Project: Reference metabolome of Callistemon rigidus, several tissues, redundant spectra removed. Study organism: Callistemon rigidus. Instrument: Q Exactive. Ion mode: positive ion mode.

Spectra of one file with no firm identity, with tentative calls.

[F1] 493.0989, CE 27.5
331.0444 100 C16H11O8+
299.0182 38
316.0210 21 C15H8O8+•
271.0237 12
300.9975 9
253.0128 7
85.0290 6 C4H5O2+
225.0182 5
332.0479 5
228.0052 3
283.9956 3
300.0221 3
151.0391 3
69.0343 3
273.0031 2
97.0288 2
137.0596 2
-> Tentatively 3,3'-Di-O-Methylellagic Acid 4'-Glucoside, COc1c(O)cc2c(=O)oc3c(OC)c(OC4OC(CO)C(O)C(O)C4O)cc4c(=O)oc1c2c34 or a related isomer (C22H20O13, [M+H]+). Estimated probability 0.53.
Chance of each structure for C22H20O13 [M+H]+: 3,3'-Di-O-Methylellagic Acid 4'-Glucoside, COc1c(O)cc2c(=O)oc3c(OC)c(OC4OC(CO)C(O)C(O)C4O)cc4c(=O)oc1c2c34, p=12% | none of these, p=88%

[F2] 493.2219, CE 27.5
137.0596 100 C8H9O2+
151.0753 24 C9H11O2+
331.0808 17 C17H15O7+
163.0753 16 C10H11O2+
287.1275 16 C17H19O4+
122.0364 10 C7H6O2+•
91.0547 8 C7H7+
131.0491 8 C9H7O+
255.1013 8 C16H15O3+
227.1062 7 C15H15O2+
195.0804 7 C14H11O+
316.0573 6
103.0546 6 C8H7+
189.0908 6 C12H13O2+
285.1116 5 C17H17O4+
94.0418 5
149.0597 5 C9H9O2+
161.0599 4 C10H9O2+
-> Best ion formula, uncertain: C29H33O7+. Estimated probability 0.81.

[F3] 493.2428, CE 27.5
225.0755 100 C11H13O5+
257.1017 38 C12H17O6+
237.1483 30 C14H21O3+
151.0753 26 C9H11O2+
311.0909 18
207.0651 13 C11H11O4+
123.0806 9 C8H11O+
139.1117 8 C9H15O+
95.0860 8 C7H11+
121.1014 7 C9H13+
133.0647 7 C9H9O+
97.0652 6 C6H9O+
433.2222 6 C24H33O7+ loss of C2H4O2
105.0702 6 C8H9+
81.0705 5 C6H9+
109.0651 5 C7H9O+
149.0961 4
281.0801 4
-> Best ion formula, uncertain: C26H37O9+. Estimated probability 0.60.

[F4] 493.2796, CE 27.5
331.1076 100
81.0342 93 C5H5O+
227.1276 77 C12H19O4+
493.2794 75 precursor
67.0550 71 C5H7+
79.0549 67 C6H7+
93.0704 63 C7H9+
81.0705 63 C6H9+
91.0548 58 C7H7+
193.1224 58 C12H17O2+
316.0841 53
95.0861 49 C7H11+
330.1053 48
95.0497 46 C6H7O+
163.1118 46 C11H15O+
211.1327 44 C12H19O3+
55.0551 43 C4H7+
105.0703 41 C8H9+
-> Best ion formula, uncertain: C27H41O8+. Estimated probability 0.81.

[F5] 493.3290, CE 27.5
493.3290 100 precursor
69.1012 2
91.0547 2 C7H7+
81.0705 1 C6H9+
105.0701 1 C8H9+
95.0861 1 C7H11+
79.0550 1 C6H7+
135.0803 1 C9H11O+
67.0550 1 C5H7+
133.0650 1 C9H9O+
198.1285 1
296.1760 1 C18H25NaO2+•
199.1312 1 C9H20NaO3+
93.0706 1 C7H9+
107.0861 1 C8H11+
121.1012 1 C9H13+
295.1733 1
-> Best ion formula, uncertain: C30H46NaO4+. Estimated probability 0.82.

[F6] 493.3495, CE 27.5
493.3507 100 precursor
91.0549 4 C7H7+
105.0705 2 C8H9+
81.0708 2 C6H9+
95.0863 2 C7H11+
135.0812 2 C9H11O+
67.0551 2 C5H7+
133.0650 1 C9H9O+
295.1743 1
296.1776 1
109.1021 1 C8H13+
69.0708 1 C5H9+
93.0704 1 C7H9+
119.0860 1 C9H11+
107.0862 1 C8H11+
121.1016 1 C9H13+
135.1171 1 C10H15+
151.0758 1 C9H11O2+
-> Best ion formula, uncertain: C27H50NaO6+.

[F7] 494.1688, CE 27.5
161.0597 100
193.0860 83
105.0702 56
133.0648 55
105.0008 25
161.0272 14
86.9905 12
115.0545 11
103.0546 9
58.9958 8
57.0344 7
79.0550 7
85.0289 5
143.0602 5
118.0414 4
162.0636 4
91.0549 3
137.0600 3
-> Tentative formulas, best first: C20H32NO11S+ 0.55. Under C20H32NO11S+: peaks explained: 193.0860 C11H13O3+, 161.0597 C10H9O2+, 161.0272 C6H9O3S+, 133.0648 C9H9O+, 115.0545 C9H7+, 105.0702 C8H9+, 105.0008 C3H5O2S+, 103.0546 C8H7+, 86.9905 C3H3OS+, 85.0289 C4H5O2+, 79.0550 C6H7+, 58.9958 C2H3S+, 57.0344 C3H5O+.

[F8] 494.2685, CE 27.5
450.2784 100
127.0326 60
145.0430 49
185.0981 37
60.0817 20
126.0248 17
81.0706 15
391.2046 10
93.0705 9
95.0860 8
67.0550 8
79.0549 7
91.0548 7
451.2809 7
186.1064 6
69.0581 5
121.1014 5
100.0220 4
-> Neutral losses: CO2 to 450.2784. Fragments with one fitting formula: 95.0860 C7H11+, 93.0705 C7H9+, 91.0548 C7H7+, 81.0706 C6H9+, 79.0549 C6H7+. Tentative formulas, best first: C25H40N3O5S+ 0.32.

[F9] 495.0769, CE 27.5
319.0445 100 C15H11O8+
85.0290 10 C4H5O2+
169.0132 8 C7H5O5+
320.0481 5
137.0235 4 C7H5O3+
245.0446 4
113.0236 4
73.0291 3
131.0340 3
273.0395 3
71.0135 2
153.0180 2
-> Tentatively Myricetin 3-glucuronide, O=C(O)C1OC(Oc2c(-c3cc(O)c(O)c(O)c3)oc3cc(O)cc(O)c3c2=O)C(O)C(O)C1O or a related isomer (C21H18O14, [M+H]+). Estimated probability 0.64.
Chance of each structure for C21H18O14 [M+H]+: Myricetin 3-glucuronide, O=C(O)C1OC(Oc2c(-c3cc(O)c(O)c(O)c3)oc3cc(O)cc(O)c3c2=O)C(O)C(O)C1O, p=64% | none of these, p=36%

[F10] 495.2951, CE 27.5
211.1328 100 C12H19O3+
81.0341 99 C5H5O+
193.1223 97 C12H17O2+
495.2967 67 precursor
81.0705 61 C6H9+
91.0547 61 C7H7+
79.0549 53 C6H7+
85.0290 51 C4H5O2+
67.0550 50 C5H7+
95.0496 47 C6H7O+
83.0862 41 C6H11+
105.0703 41 C8H9+
93.0704 38 C7H9+
119.0857 31 C9H11+
55.0551 30 C4H7+
175.1118 26 C12H15O+
157.1013 25 C12H13+
147.1167 24 C11H15+
-> Best ion formula, uncertain: C27H43O8+. Estimated probability 0.83.

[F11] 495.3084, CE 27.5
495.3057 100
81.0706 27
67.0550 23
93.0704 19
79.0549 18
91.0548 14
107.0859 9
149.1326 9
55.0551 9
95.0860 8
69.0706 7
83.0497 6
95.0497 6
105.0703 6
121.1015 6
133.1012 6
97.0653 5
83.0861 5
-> Fragments with one fitting formula: 149.1326 C11H17+, 133.1012 C10H13+, 121.1015 C9H13+, 107.0859 C8H11+, 105.0703 C8H9+, 97.0653 C6H9O+, 95.0860 C7H11+, 95.0497 C6H7O+, 93.0704 C7H9+, 91.0548 C7H7+, 83.0861 C6H11+, 83.0497 C5H7O+, 81.0706 C6H9+, 79.0549 C6H7+. Possible markers: 91.0548 (benzyl or tropylium).

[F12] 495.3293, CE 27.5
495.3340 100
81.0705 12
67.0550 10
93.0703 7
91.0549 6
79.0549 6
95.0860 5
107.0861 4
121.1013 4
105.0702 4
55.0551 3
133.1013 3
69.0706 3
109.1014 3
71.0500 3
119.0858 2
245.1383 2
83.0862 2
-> Fragments with one fitting formula: 133.1013 C10H13+, 121.1013 C9H13+, 119.0858 C9H11+, 109.1014 C8H13+, 107.0861 C8H11+, 105.0702 C8H9+, 95.0860 C7H11+, 93.0703 C7H9+, 91.0549 C7H7+, 83.0862 C6H11+, 81.0705 C6H9+. Possible markers: 91.0549 (benzyl or tropylium).

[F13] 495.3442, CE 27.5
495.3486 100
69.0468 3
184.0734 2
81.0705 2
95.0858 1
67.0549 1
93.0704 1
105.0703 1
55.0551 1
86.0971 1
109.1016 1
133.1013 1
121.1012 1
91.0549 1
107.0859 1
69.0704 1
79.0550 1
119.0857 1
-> Fragments with one fitting formula: 133.1013 C10H13+, 121.1012 C9H13+, 119.0857 C9H11+, 109.1016 C8H13+, 107.0859 C8H11+, 105.0703 C8H9+, 95.0858 C7H11+, 93.0704 C7H9+, 91.0549 C7H7+, 86.0971 C5H12N+, 81.0705 C6H9+, 69.0704 C5H9+. Possible markers: 91.0549 (benzyl or tropylium).

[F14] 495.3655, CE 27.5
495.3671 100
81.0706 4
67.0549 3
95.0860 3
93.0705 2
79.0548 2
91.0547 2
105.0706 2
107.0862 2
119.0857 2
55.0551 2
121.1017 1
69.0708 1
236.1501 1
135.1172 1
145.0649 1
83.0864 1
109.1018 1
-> Fragments with one fitting formula: 135.1172 C10H15+, 121.1017 C9H13+, 119.0857 C9H11+, 109.1018 C8H13+, 107.0862 C8H11+, 95.0860 C7H11+, 93.0705 C7H9+, 91.0547 C7H7+, 79.0548 C6H7+. Possible markers: 91.0547 (benzyl or tropylium).

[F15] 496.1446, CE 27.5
153.0182 100 C7H5O4+
171.0289 14 C7H7O5+
315.0708 11 C13H15O9+
297.0604 10 C13H13O8+
81.0341 8 C5H5O+
97.0289 8 C5H5O2+
127.0392 8 C6H7O3+
143.0340 5 C6H7O4+
109.0288 5 C6H5O2+
85.0290 4 C4H5O2+
334.0641 4
69.0343 4
125.0233 3
79.0186 3
147.0441 3
154.0216 2
-> Tentatively O=C(O)C=Cc1ccc(OC2OC(COC(=O)c3cc(O)c(O)c(O)c3)C(O)C(O)C2O)cc1 or a related isomer (C22H22O12, [M+NH4]+). Estimated probability 0.52.
Chance of each structure for C22H22O12 [M+NH4]+: O=C(O)C=Cc1ccc(OC2OC(COC(=O)c3cc(O)c(O)c(O)c3)C(O)C(O)C2O)cc1, p=34% | none of these, p=66%

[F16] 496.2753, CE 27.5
81.0705 100 C6H9+
85.0290 47 C4H5O2+
137.1325 29 C10H17+
145.0495 28 C6H9O4+
163.0603 20 C6H11O5+
127.0391 13 C6H7O3+
163.0393 13 C9H7O3+
97.0289 12 C5H5O2+
95.0861 9 C7H11+
69.0343 8 C4H5O+
79.0549 7 C6H7+
109.0289 4 C6H5O2+
325.1131 4 C12H21O10+
61.0292 4
81.0343 3
91.0394 2
-> Tentatively Jasminoside N, CC(C)=CCCC(C)=CCOC1OC(COC2OC(CO)C(O)C(O)C2O)C(O)C(O)C1O or a related isomer (C22H38O11, [M+NH4]+). Estimated probability 0.51.
Chance of each structure for C22H38O11 [M+NH4]+: Jasminoside N, CC(C)=CCCC(C)=CCOC1OC(COC2OC(CO)C(O)C(O)C2O)C(O)C(O)C1O, p=12% | C=CC(C)(CCC=C(C)C)OC1OC(CO)C(OC2OC(CO)C(O)C(O)C2O)C(O)C1O, p=9% | CC(C)=CCCC(C)=CCOC1OC(CO)C(OC2OC(CO)C(O)C(O)C2O)C(O)C1O, p=6% | C=CC(C)(CCC=C(C)C)OC1OC(COC2OC(CO)C(O)C(O)C2O)C(O)C(O)C1O (in silico), p=3% | none of these, p=70%

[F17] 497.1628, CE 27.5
497.1621 100 precursor
167.0704 32 C9H11O3+
317.0838 4 C11H18NaO9+
123.0443 3 C7H7O2+
85.0291 2 C4H5O2+
71.0500 2 C4H7O+
137.0601 2 C8H9O2+
153.1268 2 C10H17O+
211.0958 2 C11H15O4+
193.0854 2 C11H13O3+
93.0704 1 C7H9+
91.0547 1 C7H7+
107.0858 1 C8H11+
79.0549 1
81.0341 1
161.0599 1
105.0704 1
121.0289 1
-> Best ion formula, uncertain: C21H30NaO12+. Estimated probability 0.70.

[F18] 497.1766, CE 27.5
167.0704 100 C9H11O3+
335.1236 95 C16H19N2O6+
150.0550 56 C8H8NO2+
69.0707 44 C5H9+
317.1130 25 C16H17N2O5+
218.1176 16 C13H16NO2+
246.1125 15 C14H16NO3+
166.0499 13 C8H8NO3+
228.1022 10 C14H14NO2+
97.0653 7 C6H9O+
289.1175 7
85.0290 7 C4H5O2+
287.1024 6 C15H15N2O4+
336.1266 6
299.1017 6
202.1228 5 C13H16NO+
123.0442 5 C7H7O2+
190.1227 5 C12H16NO+
-> Best ion formula, uncertain: C22H29N2O11+. Estimated probability 0.76.

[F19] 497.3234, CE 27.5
497.3237 100 precursor
93.0703 3 C7H9+
95.0860 2 C7H11+
67.0549 2 C5H7+
119.0856 2 C9H11+
79.0548 2 C6H7+
107.0857 2 C8H11+
81.0705 1 C6H9+
91.0546 1 C7H7+
105.0701 1 C8H9+
121.1011 1 C9H13+
479.3119 1
55.0551 1 C4H7+
69.0705 1 C5H9+
109.1012 1 C8H13+
135.1173 1 C10H15+
145.1012 1 C11H13+
131.0860 1 C10H11+
-> Best ion formula, uncertain: C29H46NaO5+. Estimated probability 0.58.

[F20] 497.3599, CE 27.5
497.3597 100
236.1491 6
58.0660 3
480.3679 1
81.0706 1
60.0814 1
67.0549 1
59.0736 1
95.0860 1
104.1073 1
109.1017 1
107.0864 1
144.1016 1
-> Fragments with one fitting formula: 109.1017 C8H13+, 104.1073 C5H14NO+, 95.0860 C7H11+, 81.0706 C6H9+, 60.0814 C3H10N+.

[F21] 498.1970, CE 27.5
283.0966 100
251.0704 97 C16H11O3+
271.0966 73 C16H15O4+
137.0598 54 C8H9O2+
223.0757 23 C15H11O2+
165.0696 15 C13H9+
195.0807 14 C14H11O+
85.0291 14 C4H5O2+
167.0855 14 C13H11+
301.1072 14 C17H17O5+
253.0858 13 C16H13O3+
221.0598 12 C15H9O2+
177.0695 11 C14H9+
205.0649 11 C15H9O+
239.0701 9 C15H11O3+
289.1056 9
193.0650 9 C14H9O+
211.0756 8 C14H11O2+
-> Likely formula C23H28O11 ([M+NH4]+, ion C23H32NO11+). Estimated probability 1.00.

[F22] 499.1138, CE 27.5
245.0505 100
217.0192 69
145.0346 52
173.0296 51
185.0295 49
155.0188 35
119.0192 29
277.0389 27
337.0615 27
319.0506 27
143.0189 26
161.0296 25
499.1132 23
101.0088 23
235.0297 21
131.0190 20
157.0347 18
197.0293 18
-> Neutral losses: C6H10O5 to 337.0615, C6H12O6 to 319.0506.

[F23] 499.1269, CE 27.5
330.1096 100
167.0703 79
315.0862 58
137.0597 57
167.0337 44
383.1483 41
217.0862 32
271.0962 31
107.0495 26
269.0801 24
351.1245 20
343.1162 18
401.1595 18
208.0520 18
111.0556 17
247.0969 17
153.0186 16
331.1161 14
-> Fragments with one fitting formula: 111.0556 C5H7N2O+, 107.0495 C7H7O+.

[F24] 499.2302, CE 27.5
263.0889 100 C12H16NaO5+
499.2305 91 precursor
481.2199 69 C26H34NaO7+ loss of H2O
249.0734 51 C11H14NaO5+
245.0785 23 C12H14NaO4+
317.1362 17 C16H22NaO5+
231.0629 11 C11H12NaO4+
95.0860 7 C7H11+
482.2221 7
264.0932 6
81.0708 6 C6H9+
121.1013 6 C9H13+
67.0551 5 C5H7+
107.0858 5 C8H11+
105.0705 4 C8H9+
415.1729 4 C21H28NaO7+ loss of C5H8O
119.0860 4 C9H11+
453.3010 4
-> Best ion formula, uncertain: C26H36NaO8+. Estimated probability 0.83.

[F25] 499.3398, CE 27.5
499.3383 100 precursor
81.0705 2 C6H9+
119.0857 2 C9H11+
95.0861 2 C7H11+
107.0863 2 C8H11+
67.0551 2 C5H7+
93.0705 2 C7H9+
121.1013 2 C9H13+
79.0549 1 C6H7+
105.0702 1 C8H9+
145.1013 1 C11H13+
55.0550 1 C4H7+
133.1014 1 C10H13+
135.0808 1 C9H11O+
91.0546 1 C7H7+
109.1019 1 C8H13+
173.1329 1 C13H17+
481.2896 1
-> Best ion formula, uncertain: C29H48NaO5+. Estimated probability 0.60.
